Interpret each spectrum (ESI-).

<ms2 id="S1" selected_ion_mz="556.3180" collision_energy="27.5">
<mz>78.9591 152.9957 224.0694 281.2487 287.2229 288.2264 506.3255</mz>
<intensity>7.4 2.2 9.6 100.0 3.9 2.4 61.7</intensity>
<assignment>"" "" "" "C18H33O2-" "" "" ""</assignment>
</ms2>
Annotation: A weak lead: LPC 18:1, C26H52NO7P, [M+Cl]-. (p = 0.57).

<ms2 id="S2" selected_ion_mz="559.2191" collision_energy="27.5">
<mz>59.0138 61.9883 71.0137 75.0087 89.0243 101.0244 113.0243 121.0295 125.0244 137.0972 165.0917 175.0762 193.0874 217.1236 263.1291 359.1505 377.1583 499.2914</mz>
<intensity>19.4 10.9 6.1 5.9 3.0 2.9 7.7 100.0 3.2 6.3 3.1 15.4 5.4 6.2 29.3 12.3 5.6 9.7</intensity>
<assignment>"C2H3O2-" "" "C3H3O2-" "C2H3O3-" "" "" "C5H5O3-" "C7H5O2-" "" "C9H13O-" "" "C11H11O2-" "C11H13O3-" "C14H17O2-" "C15H19O4-" "C20H23O6-" "" ""</assignment>
</ms2>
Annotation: Ion formula probably C29H35O11-. (p = 0.58).

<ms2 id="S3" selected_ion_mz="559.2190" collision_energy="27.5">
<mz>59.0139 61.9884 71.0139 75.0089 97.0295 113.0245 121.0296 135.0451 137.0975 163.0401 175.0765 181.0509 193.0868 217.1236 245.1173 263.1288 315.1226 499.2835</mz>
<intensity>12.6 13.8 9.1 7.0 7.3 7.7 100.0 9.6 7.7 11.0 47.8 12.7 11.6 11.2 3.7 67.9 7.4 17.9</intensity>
<assignment>"C2H3O2-" "" "C3H3O2-" "C2H3O3-" "C5H5O2-" "C5H5O3-" "C7H5O2-" "C8H7O2-" "C9H13O-" "C9H7O3-" "C11H11O2-" "C9H9O4-" "C11H13O3-" "C14H17O2-" "" "C15H19O4-" "" ""</assignment>
</ms2>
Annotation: Ion formula probably C29H35O11-. (p = 0.58).

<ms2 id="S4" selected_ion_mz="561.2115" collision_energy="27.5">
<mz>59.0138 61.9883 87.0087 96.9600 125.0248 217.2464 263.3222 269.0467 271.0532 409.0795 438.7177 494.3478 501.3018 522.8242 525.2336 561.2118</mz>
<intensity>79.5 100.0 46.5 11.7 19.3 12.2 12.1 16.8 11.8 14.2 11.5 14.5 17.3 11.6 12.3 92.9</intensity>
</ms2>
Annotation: Fragments with one fitting formula: 125.0248 C6H5O3-, 87.0087 C3H3O3-, 59.0138 C2H3O2-.

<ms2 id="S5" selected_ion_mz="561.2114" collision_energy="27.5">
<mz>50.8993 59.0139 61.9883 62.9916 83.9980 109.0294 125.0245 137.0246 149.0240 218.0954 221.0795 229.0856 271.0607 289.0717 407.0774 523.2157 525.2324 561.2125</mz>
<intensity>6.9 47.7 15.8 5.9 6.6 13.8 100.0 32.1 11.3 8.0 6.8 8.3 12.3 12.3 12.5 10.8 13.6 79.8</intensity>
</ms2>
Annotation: Fragments with one fitting formula: 125.0245 C6H5O3-, 109.0294 C6H5O2-, 59.0139 C2H3O2-.

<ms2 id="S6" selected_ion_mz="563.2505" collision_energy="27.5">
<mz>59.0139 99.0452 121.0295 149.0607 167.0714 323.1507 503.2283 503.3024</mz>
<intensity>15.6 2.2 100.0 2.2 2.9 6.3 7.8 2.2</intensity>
<assignment>"C2H3O2-" "" "C7H5O2-" "" "" "C17H23O6-" "C27H35O9- (C2H4O2 lost)" ""</assignment>
</ms2>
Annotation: Tentatively CC(=O)OC1CC(O)C2(C)C(O)C(O)C3=C(C)C(O)CC3(C(C)(C)O)C(O)C2C1(O)COC(=O)c1ccccc1 or a related isomer (C29H40O11, [M-H]-). (p = 0.50).

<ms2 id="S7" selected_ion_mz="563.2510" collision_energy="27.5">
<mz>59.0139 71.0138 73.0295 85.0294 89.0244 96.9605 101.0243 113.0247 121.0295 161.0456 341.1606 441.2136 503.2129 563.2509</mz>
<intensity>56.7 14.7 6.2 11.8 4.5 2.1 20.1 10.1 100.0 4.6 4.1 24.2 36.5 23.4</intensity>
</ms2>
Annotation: Fragments with one fitting formula: 113.0247 C5H5O3-, 101.0243 C4H5O3-, 85.0294 C4H5O2-, 73.0295 C3H5O2-, 71.0138 C3H3O2-, 59.0139 C2H3O2-.

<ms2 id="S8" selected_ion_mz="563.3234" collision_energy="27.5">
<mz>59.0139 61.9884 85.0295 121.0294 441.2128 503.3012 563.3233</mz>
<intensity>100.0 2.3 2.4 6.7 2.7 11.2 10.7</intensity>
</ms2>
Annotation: Tentative formulas, best first: C31H47O9- 0.81. If C31H47O9-: main product ions: 503.3012 C29H43O7-, 121.0294 C7H5O2-, 59.0139 C2H3O2-.

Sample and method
Species named by the depositors: Taxus wallichiana var. chinensis
Acquired on: Q Exactive
Data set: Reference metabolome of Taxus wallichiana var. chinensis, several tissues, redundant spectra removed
